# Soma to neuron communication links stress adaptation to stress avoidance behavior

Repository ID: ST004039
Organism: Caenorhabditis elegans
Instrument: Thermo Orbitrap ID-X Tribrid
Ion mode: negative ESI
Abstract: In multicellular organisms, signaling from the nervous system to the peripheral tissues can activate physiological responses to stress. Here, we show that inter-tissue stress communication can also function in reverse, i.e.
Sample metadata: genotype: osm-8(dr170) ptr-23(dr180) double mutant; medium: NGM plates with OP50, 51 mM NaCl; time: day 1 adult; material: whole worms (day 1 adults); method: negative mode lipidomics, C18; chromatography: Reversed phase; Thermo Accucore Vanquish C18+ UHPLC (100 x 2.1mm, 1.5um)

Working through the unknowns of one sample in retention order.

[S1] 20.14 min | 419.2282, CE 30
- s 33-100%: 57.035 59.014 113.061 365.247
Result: Ion formula C20H35O9-; adduct and structure open. A better scan would help confirm this. Confidence 0.92. The spectrum may be mixed.
Peaks:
  113.061: C6H9O2-
  59.014: C2H3O2-
  57.035: C3H5O-

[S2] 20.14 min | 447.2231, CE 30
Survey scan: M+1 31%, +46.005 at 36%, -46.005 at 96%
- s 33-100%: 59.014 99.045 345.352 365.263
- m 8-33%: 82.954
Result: Best ion formula, uncertain: C21H35O10-. A better scan would help confirm this. Confidence 0.88.
Peaks:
  99.045: C5H7O2-
  59.014: C2H3O2-

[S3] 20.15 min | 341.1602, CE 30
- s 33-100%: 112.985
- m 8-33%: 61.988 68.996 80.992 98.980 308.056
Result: Best ion formula, uncertain: C17H25O7-. This ion alone may not settle the call. Some main peaks are unassigned, so the spectrum may be mixed. The spectrum may be mixed.

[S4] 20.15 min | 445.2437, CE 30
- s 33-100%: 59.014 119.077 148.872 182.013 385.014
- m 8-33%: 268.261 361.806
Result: Best ion formula, uncertain: C22H37O9-. This ion alone may not settle the call. Some main peaks are unassigned, so the spectrum may be mixed. The spectrum may be mixed.

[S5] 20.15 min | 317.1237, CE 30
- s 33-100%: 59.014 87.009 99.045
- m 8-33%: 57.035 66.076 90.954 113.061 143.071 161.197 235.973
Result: Ion formula C14H21O8-; adduct and structure open. A better scan would help confirm this. Confidence 0.93. The spectrum may be mixed.
Peaks:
  143.071: C7H11O3-
  113.061: C6H9O2-
  99.045: C5H7O2-
  87.009: C3H3O3-
  59.014: C2H3O2-
  57.035: C3H5O-

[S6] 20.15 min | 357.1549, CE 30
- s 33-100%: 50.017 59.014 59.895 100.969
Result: Ion formula C17H25O8-; adduct and structure open. A better scan would help confirm this. The spectrum may be mixed.

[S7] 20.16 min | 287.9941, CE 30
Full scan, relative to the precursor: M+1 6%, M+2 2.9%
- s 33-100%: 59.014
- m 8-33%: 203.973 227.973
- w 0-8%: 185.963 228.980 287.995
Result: Precursor loses C2H4O2 to 227.973. Tentative formulas, best first: C6H11NO8PS- 0.89. If right, neutral C6H12NO8PS, [M-H]-. Assuming C6H11NO8PS-: fragments: 227.973 C4H7NO6PS-, 203.973 C2H7NO6PS-, 185.963 C2H5NO5PS-, 59.014 C2H3O2-.

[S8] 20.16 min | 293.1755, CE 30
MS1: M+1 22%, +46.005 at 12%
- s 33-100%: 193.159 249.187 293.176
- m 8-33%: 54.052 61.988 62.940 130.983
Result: Ion formula C17H25O4-; adduct and structure open.

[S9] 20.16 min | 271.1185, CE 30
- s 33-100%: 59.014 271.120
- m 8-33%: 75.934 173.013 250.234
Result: Ion formula C13H19O6-; adduct and structure open. A better scan would help confirm this. The spectrum may be mixed.

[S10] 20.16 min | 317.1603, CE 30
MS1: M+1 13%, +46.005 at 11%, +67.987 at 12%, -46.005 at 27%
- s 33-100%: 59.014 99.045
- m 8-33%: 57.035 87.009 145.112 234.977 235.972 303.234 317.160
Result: Best ion formula, uncertain: C15H25O7-. Confidence 0.84.
Peaks:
  317.160: C15H25O7- (precursor)
  99.045: C5H7O2-
  87.009: C3H3O3-
  59.014: C2H3O2-
  57.035: C3H5O-

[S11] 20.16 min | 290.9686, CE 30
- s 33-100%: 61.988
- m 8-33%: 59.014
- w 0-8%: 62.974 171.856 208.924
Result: Tentative formulas, best first: C8H5Cl2N4O4- 0.15.

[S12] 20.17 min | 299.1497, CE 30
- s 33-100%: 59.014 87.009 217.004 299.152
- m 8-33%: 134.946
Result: Best ion formula, uncertain: C15H23O6-. A better scan would help confirm this. Confidence 0.71. The spectrum may be mixed.
Peaks:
  299.152: C15H23O6- (precursor)
  87.009: C3H3O3-
  59.014: C2H3O2-

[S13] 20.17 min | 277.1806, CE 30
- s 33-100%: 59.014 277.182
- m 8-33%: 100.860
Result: Ion formula C17H25O3-; adduct and structure open. A better scan would help confirm this. Confidence 0.97. The spectrum may be mixed.
Peaks:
  277.182: C17H25O3- (precursor)
  59.014: C2H3O2-

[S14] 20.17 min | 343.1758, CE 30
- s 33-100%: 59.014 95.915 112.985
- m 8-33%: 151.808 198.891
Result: Best ion formula, uncertain: C17H27O7-. Some main peaks are unassigned, so the spectrum may be mixed. The spectrum may be mixed.

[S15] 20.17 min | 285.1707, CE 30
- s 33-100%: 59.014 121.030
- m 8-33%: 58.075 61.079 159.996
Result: Best ion formula, uncertain: C15H25O5-. Confidence 0.61. The spectrum may be mixed.
Peaks:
  121.030: C7H5O2-
  59.014: C2H3O2-
